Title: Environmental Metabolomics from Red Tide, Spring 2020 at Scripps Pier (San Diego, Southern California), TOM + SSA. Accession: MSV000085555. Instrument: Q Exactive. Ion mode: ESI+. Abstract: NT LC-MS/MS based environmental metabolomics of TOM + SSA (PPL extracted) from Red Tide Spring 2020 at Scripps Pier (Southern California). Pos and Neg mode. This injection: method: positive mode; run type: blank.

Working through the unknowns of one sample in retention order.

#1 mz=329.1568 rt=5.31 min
95.0473 / 5 "C4H8NaO+"
97.0654 / 7 "C6H9O+"
109.0653 / 6 "C7H9O+"
113.0604 / 7 "C6H9O2+"
123.0423 / 9 "C5H8NaO2+"
123.0810 / 16 "C8H11O+"
125.0605 / 9 "C7H9O2+"
137.0577 / 18 "C6H10NaO2+"
139.0737 / 7 "C6H12NaO2+"
149.0968 / 6 "C10H13O+"
169.0868 / 7 "C9H13O3+"
181.0845 / 12 "C8H14NaO3+"
183.0629 / 34 "C7H12NaO4+"
197.0793 / 9 "C8H14NaO4+"
197.1162 / 15 "C9H18NaO3+"
211.1314 / 5 "C10H20NaO3+"
255.1201 / 29
329.1576 / 100 "C14H26NaO7+ precursor"
Result: Best ion formula, uncertain: C14H26NaO7+. (p = 0.60)

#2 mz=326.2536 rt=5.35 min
99.0809 / 4 "C6H11O+"
101.0965 / 3
115.0757 / 8 "C6H11O2+"
117.0913 / 100 "C6H13O2+"
175.1329 / 32 "C9H19O3+"
193.1437 / 8 "C9H21O4+"
233.1747 / 6 "C12H25O4+"
251.1855 / 5 "C12H27O5+"
309.2271 / 50
Result: Tentatively PPG (5), CC(O)COC(C)COC(C)COC(C)COC(C)CO or a related isomer (C15H32O6, [M+NH4]+). Class: Organooxygen compounds. (p = 0.57).
Ranked candidates for C15H32O6 [M+NH4]+: PPG (5), CC(O)COC(C)COC(C)COC(C)COC(C)CO 0.33 | OCCCOCCCOCCCOCCCOCCCO 0.22 | CC(O)COCC(C)OCC(C)OCC(C)OCC(C)O (in silico) 0.06 | CC(O)COC(C)COCC(C)OCC(C)OCC(C)O 0.04 | CC(O)COCC(C)OC(C)COCC(C)OC(C)CO 0.03 | none of these 0.32

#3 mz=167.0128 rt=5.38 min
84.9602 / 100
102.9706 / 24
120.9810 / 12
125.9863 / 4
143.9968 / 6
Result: Reads as inorganic or metal-containing ion. (p = 0.80)

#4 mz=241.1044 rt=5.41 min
81.0705 / 8 "C6H9+"
93.0703 / 8 "C7H9+"
95.0860 / 8 "C7H11+"
97.0653 / 7 "C6H9O+"
107.0862 / 11 "C8H11+"
119.0857 / 7 "C9H11+"
121.1013 / 12 "C9H13+"
123.0806 / 12 "C8H11O+"
123.1170 / 8 "C9H15+"
149.0233 / 7
149.0957 / 10 "C10H13O+"
163.1116 / 8
177.0912 / 7
177.1278 / 7
195.1017 / 8
205.1223 / 12
223.1325 / 9
241.1047 / 100 "C10H18NaO5+ precursor"
Result: Best ion formula, uncertain: C10H18NaO5+. (p = 0.59)

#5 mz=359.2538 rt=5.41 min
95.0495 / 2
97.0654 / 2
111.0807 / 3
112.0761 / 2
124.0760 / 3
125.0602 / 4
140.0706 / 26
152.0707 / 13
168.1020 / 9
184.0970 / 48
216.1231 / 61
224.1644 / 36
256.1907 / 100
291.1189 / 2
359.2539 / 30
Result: By mass alone: 152.0707 C8H10NO2+, 140.0706 C7H10NO2+.

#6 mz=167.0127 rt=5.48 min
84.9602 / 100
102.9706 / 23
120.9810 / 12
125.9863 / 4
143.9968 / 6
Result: Reads as inorganic or metal-containing ion. (p = 0.80)

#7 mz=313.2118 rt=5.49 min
126.0552 / 25 "C6H8NO2+"
210.1489 / 100 "C12H20NO2+"
248.8989 / 2
313.2119 / 34 "C16H29N2O4+ precursor"
Result: Best ion formula, uncertain: C16H29N2O4+. (p = 0.71)

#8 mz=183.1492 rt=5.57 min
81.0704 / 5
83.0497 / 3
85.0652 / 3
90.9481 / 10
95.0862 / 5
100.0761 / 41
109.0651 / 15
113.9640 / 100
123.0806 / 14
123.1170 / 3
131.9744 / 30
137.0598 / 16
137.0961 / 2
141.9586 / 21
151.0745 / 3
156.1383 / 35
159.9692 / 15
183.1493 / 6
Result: Likely formula C10H18N2O ([M+H]+, ion C10H19N2O+). Some main peaks are unassigned, so the spectrum may be mixed.

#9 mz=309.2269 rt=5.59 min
97.0650 / 10 "C6H9O+"
99.0808 / 17 "C6H11O+"
109.0649 / 12 "C7H9O+"
111.0442 / 8 "C6H7O2+"
115.0757 / 10 "C6H11O2+"
117.0912 / 100 "C6H13O2+"
123.0425 / 16
123.0808 / 24 "C8H11O+"
161.0944 / 12
175.1332 / 19 "C9H19O3+"
221.1140 / 11
221.1324 / 22
221.1520 / 15
233.1152 / 9
235.1326 / 11
249.1091 / 41
251.0890 / 10
251.1254 / 36
Result: Likely formula C15H32O6 ([M+H]+, ion C15H33O6+). (p = 0.83).
Ranked candidates for C15H32O6 [M+H]+: PPG (5), CC(O)COC(C)COC(C)COC(C)COC(C)CO 0.21 | CC(O)COCC(C)OC(C)COCC(C)OC(C)CO 0.06 | CC(O)COC(C)COCC(C)OCC(C)OCC(C)O 0.04 | none of these 0.69

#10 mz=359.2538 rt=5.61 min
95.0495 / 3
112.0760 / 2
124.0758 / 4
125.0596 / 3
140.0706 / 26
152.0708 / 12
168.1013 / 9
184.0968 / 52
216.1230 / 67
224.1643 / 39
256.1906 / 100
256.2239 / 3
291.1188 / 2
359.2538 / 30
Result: By mass alone: 152.0708 C8H10NO2+, 140.0706 C7H10NO2+.

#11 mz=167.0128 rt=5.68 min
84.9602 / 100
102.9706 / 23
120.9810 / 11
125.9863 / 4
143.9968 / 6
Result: Reads as inorganic or metal-containing ion. (p = 0.80)

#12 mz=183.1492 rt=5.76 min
79.0548 / 2
81.0705 / 13 "C6H9+"
83.0497 / 9 "C5H7O+"
84.0814 / 3
85.0653 / 6 "C5H9O+"
90.9483 / 5
95.0859 / 5 "C7H11+"
100.0761 / 100 "C5H10NO+"
109.0651 / 10 "C7H9O+"
113.9640 / 80
123.0806 / 11 "C8H11O+"
131.9744 / 21
137.0599 / 20
137.0962 / 2
141.9586 / 14
156.1384 / 84 "C9H18NO+"
159.9691 / 11
183.1496 / 13 "C10H19N2O+ precursor"
Result: Likely formula C10H18N2O ([M+H]+, ion C10H19N2O+). (p = 0.80)

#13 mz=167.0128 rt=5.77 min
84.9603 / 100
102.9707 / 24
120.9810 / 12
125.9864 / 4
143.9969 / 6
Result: Reads as inorganic or metal-containing ion. (p = 0.80)

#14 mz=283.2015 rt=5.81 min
112.0761 / 2
113.0599 / 2
119.0494 / 11 "C8H7O+"
123.0807 / 14 "C8H11O+"
126.0550 / 4 "C6H8NO2+"
140.0706 / 100 "C7H10NO2+"
210.1486 / 17 "C12H20NO2+"
247.1321 / 3
265.1435 / 2
283.2020 / 38 "C15H27N2O3+ precursor"
Result: Likely formula C15H26N2O3 ([M+H]+, ion C15H27N2O3+). (p = 0.84)

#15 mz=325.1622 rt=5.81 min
95.0860 / 4 "C7H11+"
97.0652 / 5 "C6H9O+"
109.1018 / 7 "C8H13+"
111.0808 / 5 "C7H11O+"
119.0863 / 4 "C9H11+"
123.0423 / 7 "C5H8NaO2+"
123.0808 / 9 "C8H11O+"
137.0961 / 5 "C9H13O+"
139.0749 / 6 "C8H11O2+"
154.1226 / 28
171.1490 / 18
181.0837 / 11 "C8H14NaO3+"
183.0628 / 18 "C7H12NaO4+"
193.0836 / 35 "C9H14NaO3+"
209.0793 / 5 "C9H14NaO4+"
265.1400 / 10
307.1541 / 6
325.1621 / 100 "C15H26NaO6+ precursor"
Result: Best ion formula, uncertain: C15H26NaO6+. A better scan would help confirm this. (p = 0.82)

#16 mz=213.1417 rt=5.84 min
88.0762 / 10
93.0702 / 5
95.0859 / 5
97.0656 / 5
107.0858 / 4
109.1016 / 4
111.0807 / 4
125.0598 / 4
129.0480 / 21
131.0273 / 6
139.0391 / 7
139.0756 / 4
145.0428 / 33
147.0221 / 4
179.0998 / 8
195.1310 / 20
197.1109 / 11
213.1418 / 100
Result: Neutral losses: H2O to 195.1310. By mass alone: 109.1016 C8H13+, 107.0858 C8H11+, 95.0859 C7H11+, 93.0702 C7H9+.

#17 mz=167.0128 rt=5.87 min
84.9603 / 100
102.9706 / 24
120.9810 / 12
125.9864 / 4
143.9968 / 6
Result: Reads as inorganic or metal-containing ion. (p = 0.80)

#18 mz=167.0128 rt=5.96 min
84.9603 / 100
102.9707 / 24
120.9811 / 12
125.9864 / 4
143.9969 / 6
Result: Reads as inorganic or metal-containing ion. (p = 0.80)

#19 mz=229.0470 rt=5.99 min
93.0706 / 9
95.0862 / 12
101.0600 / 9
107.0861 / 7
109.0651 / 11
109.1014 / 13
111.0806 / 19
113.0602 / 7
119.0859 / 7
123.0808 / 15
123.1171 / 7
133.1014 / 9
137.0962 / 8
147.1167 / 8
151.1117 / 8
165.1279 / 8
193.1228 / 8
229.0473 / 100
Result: By mass alone: 109.0651 C7H9O+, 101.0600 C5H9O2+, 93.0706 C7H9+.

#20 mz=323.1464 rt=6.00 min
95.0860 / 4 "C7H11+"
97.0657 / 3 "C6H9O+"
111.0810 / 3 "C7H11O+"
123.0418 / 14 "C5H8NaO2+"
123.0813 / 5 "C8H11O+"
177.0906 / 3 "C11H13O2+"
193.0843 / 4 "C9H14NaO3+"
209.0785 / 22 "C9H14NaO4+"
235.1301 / 4
241.0753 / 4
259.0858 / 9
263.1264 / 8 "C13H20NaO4+"
265.1076 / 3
277.0965 / 4
277.1429 / 4 "C14H22NaO4+"
305.1382 / 4
305.1732 / 5
323.1467 / 100 "C15H24NaO6+ precursor"
Result: Likely formula C15H24O6 ([M+Na]+, ion C15H24NaO6+). (p = 0.79)

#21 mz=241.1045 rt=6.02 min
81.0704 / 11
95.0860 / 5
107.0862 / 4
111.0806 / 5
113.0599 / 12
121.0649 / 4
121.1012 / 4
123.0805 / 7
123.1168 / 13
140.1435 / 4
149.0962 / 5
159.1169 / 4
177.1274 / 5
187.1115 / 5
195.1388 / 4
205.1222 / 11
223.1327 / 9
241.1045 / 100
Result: By mass alone: 113.0599 C6H9O2+, 111.0806 C7H11O+, 95.0860 C7H11+, 81.0704 C6H9+.

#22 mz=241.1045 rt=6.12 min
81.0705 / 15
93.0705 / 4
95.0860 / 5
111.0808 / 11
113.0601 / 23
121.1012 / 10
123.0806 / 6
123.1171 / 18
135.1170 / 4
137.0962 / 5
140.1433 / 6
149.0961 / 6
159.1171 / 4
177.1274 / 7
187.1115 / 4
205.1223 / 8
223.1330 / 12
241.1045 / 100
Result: By mass alone: 113.0601 C6H9O2+, 111.0808 C7H11O+, 95.0860 C7H11+, 81.0705 C6H9+.

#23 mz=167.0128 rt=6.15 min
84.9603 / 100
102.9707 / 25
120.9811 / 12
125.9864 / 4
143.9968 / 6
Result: Reads as inorganic or metal-containing ion. (p = 0.80)

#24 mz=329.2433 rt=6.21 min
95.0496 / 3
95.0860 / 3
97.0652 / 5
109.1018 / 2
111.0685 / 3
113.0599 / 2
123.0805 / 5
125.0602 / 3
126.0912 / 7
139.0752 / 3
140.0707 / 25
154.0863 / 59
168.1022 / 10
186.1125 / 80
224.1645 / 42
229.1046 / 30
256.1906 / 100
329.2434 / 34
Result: By mass alone: 154.0863 C8H12NO2+, 140.0707 C7H10NO2+, 123.0805 C8H11O+.

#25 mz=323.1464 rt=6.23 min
109.0652 / 4 "C7H9O+"
113.0598 / 3 "C6H9O2+"
123.0418 / 16 "C5H8NaO2+"
123.0810 / 7 "C8H11O+"
135.0804 / 3 "C9H11O+"
153.0535 / 3 "C6H10NaO3+"
175.1103 / 3 "C10H16NaO+"
179.1057 / 3 "C9H16NaO2+"
193.0839 / 4 "C9H14NaO3+"
209.0791 / 13 "C9H14NaO4+"
220.1282 / 4
223.0952 / 3 "C10H16NaO4+"
235.1310 / 4 "C12H20NaO3+"
259.0861 / 4
263.1262 / 17 "C13H20NaO4+"
277.1440 / 3
305.1730 / 4
323.1465 / 100 "C15H24NaO6+ precursor"
Result: Likely formula C15H24O6 ([M+Na]+, ion C15H24NaO6+). (p = 0.73)
